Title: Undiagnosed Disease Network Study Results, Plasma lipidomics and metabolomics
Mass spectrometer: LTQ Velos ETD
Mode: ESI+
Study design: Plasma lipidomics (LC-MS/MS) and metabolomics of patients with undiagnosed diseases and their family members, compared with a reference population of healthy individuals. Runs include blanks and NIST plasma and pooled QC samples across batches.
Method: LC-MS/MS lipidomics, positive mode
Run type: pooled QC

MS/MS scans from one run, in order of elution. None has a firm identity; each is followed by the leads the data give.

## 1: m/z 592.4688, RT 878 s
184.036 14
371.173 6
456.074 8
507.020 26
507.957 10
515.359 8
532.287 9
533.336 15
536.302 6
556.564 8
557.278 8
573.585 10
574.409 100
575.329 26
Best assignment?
Ion formula C32H67NO6P+; adduct and structure open. A better scan would help confirm this. Some main peaks are unassigned, so the spectrum may be mixed.

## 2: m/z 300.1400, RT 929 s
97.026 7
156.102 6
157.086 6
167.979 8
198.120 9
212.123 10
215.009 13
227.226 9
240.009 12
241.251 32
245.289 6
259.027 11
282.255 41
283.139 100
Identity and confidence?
By mass alone: 157.086 C8H13O3+, 156.102 C8H14NO2+.

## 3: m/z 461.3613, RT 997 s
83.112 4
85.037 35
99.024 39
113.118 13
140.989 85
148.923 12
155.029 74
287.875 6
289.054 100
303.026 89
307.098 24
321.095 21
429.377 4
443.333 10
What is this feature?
Ion formula C29H49O4+; adduct and structure open. A better scan would help confirm this. Some main peaks are unassigned, so the spectrum may be mixed.

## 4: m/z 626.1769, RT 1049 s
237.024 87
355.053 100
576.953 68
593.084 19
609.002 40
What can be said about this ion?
Likely siloxane background ion. A better scan would help confirm this. Confidence 0.93.

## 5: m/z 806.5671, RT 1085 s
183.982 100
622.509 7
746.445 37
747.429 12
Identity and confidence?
Ion formula C46H81NO8P+; adduct and structure open. A better scan would help confirm this. Some main peaks are unassigned, so the spectrum may be mixed.

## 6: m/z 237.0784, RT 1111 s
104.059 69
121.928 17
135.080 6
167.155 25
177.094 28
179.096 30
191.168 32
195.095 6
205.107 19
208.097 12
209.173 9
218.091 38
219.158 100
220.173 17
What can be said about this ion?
By mass alone: 135.080 C9H11O+.

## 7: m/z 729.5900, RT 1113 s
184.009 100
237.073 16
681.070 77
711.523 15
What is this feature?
Best ion formula, uncertain: C41H82N2O6P+. A better scan would help confirm this. Some main peaks are unassigned, so the spectrum may be mixed.

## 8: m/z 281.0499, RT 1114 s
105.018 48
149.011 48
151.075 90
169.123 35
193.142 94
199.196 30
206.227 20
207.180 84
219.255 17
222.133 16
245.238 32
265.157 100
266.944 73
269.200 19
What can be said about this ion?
Neutral losses: C6H8O6 to 105.018. By mass alone: 105.018 C3H5O4+.

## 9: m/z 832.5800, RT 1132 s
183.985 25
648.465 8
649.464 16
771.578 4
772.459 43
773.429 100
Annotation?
Best ion formula, uncertain: C48H83NO8P+. A better scan would help confirm this. Some main peaks are unassigned, so the spectrum may be mixed.

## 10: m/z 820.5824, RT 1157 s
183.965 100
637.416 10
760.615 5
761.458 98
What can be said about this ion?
Best ion formula, uncertain: C47H83NO8P+.

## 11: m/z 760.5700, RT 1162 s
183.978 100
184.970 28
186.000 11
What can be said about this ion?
Best ion formula, uncertain: C45H78NO8+. A better scan would help confirm this. Some main peaks are unassigned, so the spectrum may be mixed.

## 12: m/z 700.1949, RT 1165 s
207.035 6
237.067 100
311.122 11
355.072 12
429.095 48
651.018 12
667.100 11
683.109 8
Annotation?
Likely siloxane background ion. A better scan would help confirm this. Confidence 0.93.

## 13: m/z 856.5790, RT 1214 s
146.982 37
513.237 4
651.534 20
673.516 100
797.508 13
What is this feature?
Tentatively the lipid PC 40:6 (C48H84NO8P, [M+Na]+). Confidence 0.61.
Assigned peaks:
  797.508 C45H75NaO8P+
  651.534 C43H71O4+
  513.237 C27H39NaO6P+
  146.982 C2H5NaO4P+

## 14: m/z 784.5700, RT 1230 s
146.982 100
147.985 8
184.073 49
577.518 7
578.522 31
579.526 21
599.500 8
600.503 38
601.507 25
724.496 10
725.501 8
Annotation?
Probably PC 34:1, C42H82NO8P, as [M+Na]+. The selected precursor is its M+2 isotope peak. Confidence 0.73.

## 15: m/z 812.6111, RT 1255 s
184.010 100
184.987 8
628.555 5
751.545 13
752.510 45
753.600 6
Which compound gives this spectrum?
Best ion formula, uncertain: C46H87NO8P+. A better scan would help confirm this.
